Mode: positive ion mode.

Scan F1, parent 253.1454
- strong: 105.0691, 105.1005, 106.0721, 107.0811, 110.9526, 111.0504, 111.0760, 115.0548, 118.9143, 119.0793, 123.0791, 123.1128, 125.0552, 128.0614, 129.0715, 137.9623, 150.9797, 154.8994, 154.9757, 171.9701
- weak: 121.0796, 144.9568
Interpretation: Formula: undetermined. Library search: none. Retention 15.5 min.

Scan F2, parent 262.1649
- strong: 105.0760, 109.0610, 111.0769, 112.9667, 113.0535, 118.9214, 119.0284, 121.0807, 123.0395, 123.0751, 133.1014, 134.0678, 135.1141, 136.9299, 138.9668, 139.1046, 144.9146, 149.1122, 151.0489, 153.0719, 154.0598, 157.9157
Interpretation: Ion formula probably C12H24NO5+. A better scan would help confirm this. Much of the strong signal is not assigned to this ion. Retention 15.5 min.

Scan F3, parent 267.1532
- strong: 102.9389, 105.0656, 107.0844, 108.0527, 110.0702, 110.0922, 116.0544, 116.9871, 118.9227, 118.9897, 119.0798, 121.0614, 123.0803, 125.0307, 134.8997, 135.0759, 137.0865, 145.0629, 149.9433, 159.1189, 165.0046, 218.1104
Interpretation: Fragments with one fitting formula: 105.0656 C3H9N2O2+. Formula: undetermined. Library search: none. Retention 15.5 min.

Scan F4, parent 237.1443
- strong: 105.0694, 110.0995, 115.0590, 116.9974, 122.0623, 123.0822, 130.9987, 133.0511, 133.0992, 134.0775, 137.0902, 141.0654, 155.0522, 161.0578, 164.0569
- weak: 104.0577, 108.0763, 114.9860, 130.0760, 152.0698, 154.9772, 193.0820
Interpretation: Fragments with one fitting formula: 164.0569 C6H6N5O+, 133.0511 C6H5N4+. Formula: undetermined. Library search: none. Retention 15.6 min.

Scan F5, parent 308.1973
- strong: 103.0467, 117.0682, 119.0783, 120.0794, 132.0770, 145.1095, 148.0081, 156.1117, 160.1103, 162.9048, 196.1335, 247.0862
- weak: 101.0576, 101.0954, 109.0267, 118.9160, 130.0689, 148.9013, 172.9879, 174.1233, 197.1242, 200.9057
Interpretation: Ion formula probably C16H26N3O3+. Much of the strong signal is not assigned to this ion. Retention 15.6 min.

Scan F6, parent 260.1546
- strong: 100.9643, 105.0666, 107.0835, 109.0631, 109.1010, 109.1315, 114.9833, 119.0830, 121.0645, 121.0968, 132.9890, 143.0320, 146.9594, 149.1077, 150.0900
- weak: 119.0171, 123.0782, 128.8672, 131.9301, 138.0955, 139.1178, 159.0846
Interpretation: Formula: undetermined. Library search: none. Retention 15.6 min.

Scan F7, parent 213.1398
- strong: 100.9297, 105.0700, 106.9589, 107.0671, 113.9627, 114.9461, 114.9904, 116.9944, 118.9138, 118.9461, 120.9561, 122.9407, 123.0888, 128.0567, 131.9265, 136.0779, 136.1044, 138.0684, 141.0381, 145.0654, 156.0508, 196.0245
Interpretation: Fragments with one fitting formula: 105.0700 C8H9+. Formula: undetermined. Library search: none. Retention 15.7 min.

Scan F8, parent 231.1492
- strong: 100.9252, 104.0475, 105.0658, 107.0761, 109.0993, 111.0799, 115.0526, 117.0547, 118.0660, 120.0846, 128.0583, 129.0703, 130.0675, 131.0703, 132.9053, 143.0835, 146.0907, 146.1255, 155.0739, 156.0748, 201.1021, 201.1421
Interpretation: Ion formula probably C14H19N2O+. Much of the strong signal is not assigned to this ion. Retention 15.7 min.

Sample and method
Instrument: 6530 QTOF/MS
Run type: blank
Data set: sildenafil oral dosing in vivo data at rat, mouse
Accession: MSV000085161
